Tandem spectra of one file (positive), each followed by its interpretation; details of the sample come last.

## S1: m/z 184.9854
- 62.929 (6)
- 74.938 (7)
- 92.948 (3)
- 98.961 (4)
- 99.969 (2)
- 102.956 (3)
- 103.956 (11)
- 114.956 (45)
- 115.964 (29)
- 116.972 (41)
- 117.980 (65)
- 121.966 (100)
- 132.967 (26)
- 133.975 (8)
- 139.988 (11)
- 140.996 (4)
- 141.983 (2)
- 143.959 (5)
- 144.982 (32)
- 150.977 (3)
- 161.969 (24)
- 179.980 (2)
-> Reads as inorganic or metal-containing ion. (p = 0.80). Elutes at 7.6 min.

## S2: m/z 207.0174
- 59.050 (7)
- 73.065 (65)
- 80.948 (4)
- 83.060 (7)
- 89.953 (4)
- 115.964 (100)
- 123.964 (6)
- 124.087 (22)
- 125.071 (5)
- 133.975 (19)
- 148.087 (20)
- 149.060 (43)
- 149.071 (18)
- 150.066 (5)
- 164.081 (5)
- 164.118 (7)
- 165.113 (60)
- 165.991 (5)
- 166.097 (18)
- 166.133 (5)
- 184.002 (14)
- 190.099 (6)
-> Reads as inorganic or metal-containing ion. A better scan would help confirm this. (p = 0.77). Elutes at 7.6 min.

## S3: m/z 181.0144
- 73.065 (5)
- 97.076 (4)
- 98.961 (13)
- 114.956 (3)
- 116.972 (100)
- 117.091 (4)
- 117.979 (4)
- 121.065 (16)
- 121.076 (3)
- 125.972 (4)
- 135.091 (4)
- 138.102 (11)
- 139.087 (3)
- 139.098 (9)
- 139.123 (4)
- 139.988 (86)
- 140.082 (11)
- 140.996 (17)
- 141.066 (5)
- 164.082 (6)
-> Likely nickel adduct ion: NiC6H9N3+. (p = 0.54). Elutes at 7.7 min.

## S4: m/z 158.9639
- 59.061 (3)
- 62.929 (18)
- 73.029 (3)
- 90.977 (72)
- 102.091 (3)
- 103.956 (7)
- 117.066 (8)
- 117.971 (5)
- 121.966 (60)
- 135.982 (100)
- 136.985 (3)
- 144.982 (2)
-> Reads as inorganic or metal-containing ion. (p = 0.80). Elutes at 7.7 min.

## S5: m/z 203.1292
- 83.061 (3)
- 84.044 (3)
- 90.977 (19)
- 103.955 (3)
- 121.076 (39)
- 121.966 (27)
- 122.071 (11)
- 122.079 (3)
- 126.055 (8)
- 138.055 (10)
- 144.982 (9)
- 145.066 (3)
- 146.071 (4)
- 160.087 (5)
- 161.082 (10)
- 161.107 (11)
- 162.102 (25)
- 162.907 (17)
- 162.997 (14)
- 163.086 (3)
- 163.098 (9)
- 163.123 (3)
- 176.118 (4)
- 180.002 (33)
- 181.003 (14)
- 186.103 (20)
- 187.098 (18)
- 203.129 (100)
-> Best ion formula, uncertain: C11H15N4+. A better scan would help confirm this. Elutes at 7.7 min.

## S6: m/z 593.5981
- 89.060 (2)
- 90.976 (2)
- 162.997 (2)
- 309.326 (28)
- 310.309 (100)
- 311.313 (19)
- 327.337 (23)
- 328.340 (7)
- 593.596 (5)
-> Likely CCCCCCCCCCCCCCCCCC(=O)NCCNC(=O)CCCCCCCCCCCCCCCCC or a close isomer (C38H76N2O2, [M+H]+). (p = 0.75). Elutes at 7.7 min.
Annotated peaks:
  309.326: C20H41N2+
  310.309: C20H40NO+
  327.337: C20H43N2O+
  593.596: precursor
Candidates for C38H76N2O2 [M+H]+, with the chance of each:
  CCCCCCCCCCCCCCCCCC(=O)NCCNC(=O)CCCCCCCCCCCCCCCCC: 0.75
  none of these: 0.25

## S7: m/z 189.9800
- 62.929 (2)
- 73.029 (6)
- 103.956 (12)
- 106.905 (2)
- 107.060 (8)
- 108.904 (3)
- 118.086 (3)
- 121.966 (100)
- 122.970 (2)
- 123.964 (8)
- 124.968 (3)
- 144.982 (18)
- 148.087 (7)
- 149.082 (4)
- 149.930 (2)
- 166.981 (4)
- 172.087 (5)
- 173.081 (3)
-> Reads as inorganic or metal-containing ion. A better scan would help confirm this. (p = 0.75). Elutes at 7.7 min.

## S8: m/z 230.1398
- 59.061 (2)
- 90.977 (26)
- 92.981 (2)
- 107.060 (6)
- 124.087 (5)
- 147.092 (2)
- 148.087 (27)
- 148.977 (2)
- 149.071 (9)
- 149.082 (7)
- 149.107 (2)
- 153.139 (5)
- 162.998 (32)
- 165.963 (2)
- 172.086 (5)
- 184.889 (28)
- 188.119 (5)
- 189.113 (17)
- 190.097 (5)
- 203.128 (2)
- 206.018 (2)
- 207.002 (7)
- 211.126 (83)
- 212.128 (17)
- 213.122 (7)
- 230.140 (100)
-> Best ion formula, uncertain: C12H16N5+. A better scan would help confirm this. Elutes at 7.7 min.

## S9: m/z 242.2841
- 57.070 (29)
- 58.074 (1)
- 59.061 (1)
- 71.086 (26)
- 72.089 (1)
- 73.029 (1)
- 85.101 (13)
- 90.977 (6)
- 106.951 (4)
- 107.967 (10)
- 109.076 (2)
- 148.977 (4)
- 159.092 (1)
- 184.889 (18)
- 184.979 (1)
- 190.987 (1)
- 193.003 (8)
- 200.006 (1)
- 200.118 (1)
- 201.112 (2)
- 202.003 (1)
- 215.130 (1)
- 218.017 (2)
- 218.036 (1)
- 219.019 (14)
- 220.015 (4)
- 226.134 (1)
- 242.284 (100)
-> Ion formula C16H36N+; adduct and structure open. Elutes at 7.7 min.

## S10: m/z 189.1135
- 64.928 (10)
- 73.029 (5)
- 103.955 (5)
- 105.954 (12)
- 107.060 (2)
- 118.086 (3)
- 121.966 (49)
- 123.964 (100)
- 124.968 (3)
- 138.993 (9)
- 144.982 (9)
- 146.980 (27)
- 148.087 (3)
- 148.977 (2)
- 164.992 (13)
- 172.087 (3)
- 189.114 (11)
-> Ion formula C10H13N4+; adduct and structure open. A better scan would help confirm this. Some main peaks are unassigned, so the spectrum may be mixed. Elutes at 7.7 min.

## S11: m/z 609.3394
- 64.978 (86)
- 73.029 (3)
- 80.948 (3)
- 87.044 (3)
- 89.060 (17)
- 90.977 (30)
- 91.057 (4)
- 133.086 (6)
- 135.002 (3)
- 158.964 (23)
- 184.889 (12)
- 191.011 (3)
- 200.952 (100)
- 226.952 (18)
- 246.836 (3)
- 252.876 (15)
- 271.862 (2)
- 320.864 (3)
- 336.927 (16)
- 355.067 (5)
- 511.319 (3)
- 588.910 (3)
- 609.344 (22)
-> Ion formula C34H50NaO8+; adduct and structure open. This ion alone may not settle the call. Some main peaks are unassigned, so the spectrum may be mixed. Elutes at 7.7 min.

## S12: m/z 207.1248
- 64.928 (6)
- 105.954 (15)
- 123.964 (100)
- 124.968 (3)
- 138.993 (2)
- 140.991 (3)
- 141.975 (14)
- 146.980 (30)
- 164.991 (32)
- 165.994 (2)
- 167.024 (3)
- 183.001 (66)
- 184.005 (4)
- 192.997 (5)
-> Best ion formula, uncertain: C10H15N4O+. A better scan would help confirm this. Some main peaks are unassigned, so the spectrum may be mixed. Elutes at 7.7 min.

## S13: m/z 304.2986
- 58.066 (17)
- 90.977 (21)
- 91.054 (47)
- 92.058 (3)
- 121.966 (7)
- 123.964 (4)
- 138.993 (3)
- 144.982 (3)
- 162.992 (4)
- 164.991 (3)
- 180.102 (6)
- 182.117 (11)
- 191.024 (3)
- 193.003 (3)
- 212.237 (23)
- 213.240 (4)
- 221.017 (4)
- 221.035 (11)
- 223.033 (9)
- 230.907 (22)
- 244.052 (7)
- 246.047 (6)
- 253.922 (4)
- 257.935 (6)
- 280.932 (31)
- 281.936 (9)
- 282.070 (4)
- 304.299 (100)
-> Benzododecinium, CCCCCCCCCCCC[N+](C)(C)Cc1ccccc1 or a close isomer (C21H38N, [M]+). Elutes at 7.7 min.

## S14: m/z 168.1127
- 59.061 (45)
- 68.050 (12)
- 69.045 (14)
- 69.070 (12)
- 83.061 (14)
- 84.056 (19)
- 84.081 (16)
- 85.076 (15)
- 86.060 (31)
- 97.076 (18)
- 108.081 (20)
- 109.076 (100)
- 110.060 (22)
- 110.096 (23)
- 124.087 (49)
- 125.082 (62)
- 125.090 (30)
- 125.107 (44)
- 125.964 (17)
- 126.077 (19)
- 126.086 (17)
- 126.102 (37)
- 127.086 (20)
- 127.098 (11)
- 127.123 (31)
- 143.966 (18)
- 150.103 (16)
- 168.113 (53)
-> Ion C8H14N3O+, likely [M+H]+ of C8H13N3O; structure open. (p = 0.83). Elutes at 7.7 min.
Annotated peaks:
  59.061: C2H7N2+
  68.050: C4H6N+
  69.045: C3H5N2+
  69.070: C5H9+
  83.061: C4H7N2+
  84.056: C3H6N3+
  84.081: C5H10N+
  85.076: C4H9N2+
  86.060: C4H8NO+
  97.076: C5H9N2+
  108.081: C7H10N+
  109.076: C6H9N2+
  110.060: C6H8NO+
  110.096: C7H12N+
  124.087: C6H10N3+
  125.107: C7H13N2+
  126.102: C6H12N3+
  127.086: C6H11N2O+
  150.103: C8H12N3+
  168.113: precursor

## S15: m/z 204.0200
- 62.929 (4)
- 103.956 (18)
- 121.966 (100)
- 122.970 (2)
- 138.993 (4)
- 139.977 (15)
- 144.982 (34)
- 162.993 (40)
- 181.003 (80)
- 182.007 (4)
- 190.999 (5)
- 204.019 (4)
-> Reads as metal adduct ion. (p = 0.71). Elutes at 7.7 min.

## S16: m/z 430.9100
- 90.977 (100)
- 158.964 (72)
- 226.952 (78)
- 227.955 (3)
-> Reads as inorganic or metal-containing ion. (p = 0.80). Elutes at 7.7 min.

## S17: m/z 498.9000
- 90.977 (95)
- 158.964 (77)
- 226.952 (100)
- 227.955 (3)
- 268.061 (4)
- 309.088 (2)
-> Likely salt cluster ion: C7H3O10F6Na6+. (p = 0.96). Elutes at 7.7 min.

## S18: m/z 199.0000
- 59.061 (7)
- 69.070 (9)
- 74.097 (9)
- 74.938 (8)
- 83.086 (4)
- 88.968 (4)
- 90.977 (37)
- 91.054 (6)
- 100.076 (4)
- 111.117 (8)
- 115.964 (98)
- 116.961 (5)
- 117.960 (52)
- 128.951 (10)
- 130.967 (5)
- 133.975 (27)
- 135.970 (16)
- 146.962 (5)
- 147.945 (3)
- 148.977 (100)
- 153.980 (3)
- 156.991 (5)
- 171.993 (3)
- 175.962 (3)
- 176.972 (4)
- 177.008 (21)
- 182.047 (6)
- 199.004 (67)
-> Reads as inorganic or metal-containing ion. (p = 0.80). Elutes at 7.7 min.

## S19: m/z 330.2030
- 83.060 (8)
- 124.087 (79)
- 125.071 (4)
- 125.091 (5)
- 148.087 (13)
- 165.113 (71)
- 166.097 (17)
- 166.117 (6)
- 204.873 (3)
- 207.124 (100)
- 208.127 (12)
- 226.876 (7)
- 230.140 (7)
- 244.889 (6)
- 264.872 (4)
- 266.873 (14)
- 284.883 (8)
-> By mass alone: 83.060 C4H7N2+. Formula candidates: C16H24N7O+ (score 0.10, explains 61%). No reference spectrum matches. Elutes at 7.7 min.

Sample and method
Species: Rattus norvegicus
MS platform: Q Exactive
Run details: material: feces
Title: ONR RatStudy
Keywords: Sleep Deprivation
